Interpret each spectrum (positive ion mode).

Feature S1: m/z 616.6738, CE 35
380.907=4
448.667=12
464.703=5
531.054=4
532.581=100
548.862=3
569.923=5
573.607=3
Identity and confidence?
Reads as inorganic or metal-containing ion. Confidence 0.65. RT 649 s.

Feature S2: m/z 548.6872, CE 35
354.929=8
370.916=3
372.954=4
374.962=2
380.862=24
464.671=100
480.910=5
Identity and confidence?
Reads as inorganic or metal-containing ion. Confidence 0.65. RT 647 s.

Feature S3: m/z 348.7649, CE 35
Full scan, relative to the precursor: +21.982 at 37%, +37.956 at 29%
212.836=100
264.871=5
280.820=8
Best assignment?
Reads as inorganic or metal-containing ion. Confidence 0.65. RT 639 s.

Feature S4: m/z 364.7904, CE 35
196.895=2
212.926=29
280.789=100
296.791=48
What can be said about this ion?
Reads as inorganic or metal-containing ion. Confidence 0.65. RT 645 s.

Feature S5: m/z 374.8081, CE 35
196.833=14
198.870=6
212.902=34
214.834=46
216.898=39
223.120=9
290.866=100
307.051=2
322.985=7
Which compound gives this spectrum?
Reads as inorganic or metal-containing ion. Confidence 0.65. RT 651 s.

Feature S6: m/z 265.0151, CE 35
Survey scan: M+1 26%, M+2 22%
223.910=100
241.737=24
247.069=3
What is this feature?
Reads as inorganic or metal-containing ion. This scan alone may not settle the call. Confidence 0.78. RT 627 s.

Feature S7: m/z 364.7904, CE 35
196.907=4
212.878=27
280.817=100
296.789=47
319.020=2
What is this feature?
Reads as inorganic or metal-containing ion. Confidence 0.65. RT 643 s.

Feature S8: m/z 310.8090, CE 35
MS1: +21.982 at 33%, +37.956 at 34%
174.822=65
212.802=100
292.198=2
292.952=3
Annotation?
Reads as inorganic or metal-containing ion. Confidence 0.65. RT 636 s.

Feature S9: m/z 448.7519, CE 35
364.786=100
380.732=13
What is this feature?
Reads as inorganic or metal-containing ion. Confidence 0.65. RT 648 s.

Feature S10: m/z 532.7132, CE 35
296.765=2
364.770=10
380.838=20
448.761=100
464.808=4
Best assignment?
Reads as inorganic or metal-containing ion. Confidence 0.65. RT 649 s.

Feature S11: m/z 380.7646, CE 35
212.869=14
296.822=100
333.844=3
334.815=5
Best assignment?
Reads as inorganic or metal-containing ion. Confidence 0.65. RT 641 s.

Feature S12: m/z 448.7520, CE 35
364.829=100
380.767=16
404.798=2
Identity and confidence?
Reads as inorganic or metal-containing ion. Confidence 0.65. RT 645 s.

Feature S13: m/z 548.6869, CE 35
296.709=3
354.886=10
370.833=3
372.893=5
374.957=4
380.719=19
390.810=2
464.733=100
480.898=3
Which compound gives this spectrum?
Reads as inorganic or metal-containing ion. Confidence 0.65. RT 650 s.

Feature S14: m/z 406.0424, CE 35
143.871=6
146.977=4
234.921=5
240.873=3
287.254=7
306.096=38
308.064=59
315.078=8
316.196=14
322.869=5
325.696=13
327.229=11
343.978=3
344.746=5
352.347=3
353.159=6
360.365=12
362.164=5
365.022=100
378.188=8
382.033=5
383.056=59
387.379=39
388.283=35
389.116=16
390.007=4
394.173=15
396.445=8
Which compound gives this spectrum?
Formula: undetermined. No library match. RT 632 s.

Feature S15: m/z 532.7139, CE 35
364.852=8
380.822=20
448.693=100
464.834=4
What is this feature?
Reads as inorganic or metal-containing ion. Confidence 0.65. RT 650 s.

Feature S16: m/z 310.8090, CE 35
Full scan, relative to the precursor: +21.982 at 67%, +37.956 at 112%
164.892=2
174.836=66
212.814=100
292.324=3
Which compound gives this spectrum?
Reads as inorganic or metal-containing ion. Confidence 0.65. RT 640 s.

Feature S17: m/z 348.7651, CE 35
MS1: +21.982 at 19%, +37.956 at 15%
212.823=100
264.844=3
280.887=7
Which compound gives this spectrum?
Reads as inorganic or metal-containing ion. Confidence 0.65. RT 638 s.

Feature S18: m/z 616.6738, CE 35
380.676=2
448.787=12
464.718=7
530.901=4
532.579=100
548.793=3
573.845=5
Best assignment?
Reads as inorganic or metal-containing ion. Confidence 0.65. RT 651 s.

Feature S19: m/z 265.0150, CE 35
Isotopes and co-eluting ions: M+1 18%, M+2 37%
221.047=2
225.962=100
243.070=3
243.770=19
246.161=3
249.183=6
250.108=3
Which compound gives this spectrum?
Reads as inorganic or metal-containing ion. This scan alone may not settle the call. Confidence 0.78. RT 626 s.

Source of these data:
Listed for the study as a whole: Petroselinum crispum, blank sample
Mass spectrometer: LTQ-FT (Thermo Fisher Scientific)
Sample metadata: organism: Petroselinum crispum; tissue: root; cultivar: Paramount
Dataset: LC-MS analysis of parsley
Repository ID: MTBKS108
